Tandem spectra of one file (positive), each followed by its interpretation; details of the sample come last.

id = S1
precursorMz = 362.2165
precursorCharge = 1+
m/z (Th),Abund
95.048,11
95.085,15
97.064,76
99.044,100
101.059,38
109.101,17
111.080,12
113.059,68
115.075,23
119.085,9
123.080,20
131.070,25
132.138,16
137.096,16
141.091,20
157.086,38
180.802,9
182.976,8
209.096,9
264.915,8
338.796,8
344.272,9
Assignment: C17H32NO7+; most likely C17H28O7 as [M+NH4]+. No structure assigned. Estimated probability 0.79. Retention time: 374 s.
Assigned peaks: 95.048: C6H7O+; 95.085: C7H11+; 97.064: C6H9O+; 99.044: C5H7O2+; 101.059: C5H9O2+; 109.101: C8H13+; 111.080: C7H11O+; 113.059: C6H9O2+; 115.075: C6H11O2+; 119.085: C9H11+; 123.080: C8H11O+; 131.070: C6H11O3+; 137.096: C9H13O+; 141.091: C8H13O2+; 157.086: C8H13O3+

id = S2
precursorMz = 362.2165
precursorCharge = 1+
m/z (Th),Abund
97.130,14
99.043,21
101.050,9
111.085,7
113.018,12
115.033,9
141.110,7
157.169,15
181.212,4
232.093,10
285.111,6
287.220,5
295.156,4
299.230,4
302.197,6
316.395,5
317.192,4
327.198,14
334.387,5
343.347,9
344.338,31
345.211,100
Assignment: Composition C17H32NO7+; not identified further. A better scan would help confirm this. Retention time: 375 s.

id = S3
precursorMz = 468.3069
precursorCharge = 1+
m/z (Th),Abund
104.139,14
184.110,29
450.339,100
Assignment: Best ion formula, uncertain: C22H47NO7P+. Some main peaks are unassigned, so the spectrum may be mixed. Retention time: 374 s.

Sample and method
Acquired on: LTQ Velos ETD
This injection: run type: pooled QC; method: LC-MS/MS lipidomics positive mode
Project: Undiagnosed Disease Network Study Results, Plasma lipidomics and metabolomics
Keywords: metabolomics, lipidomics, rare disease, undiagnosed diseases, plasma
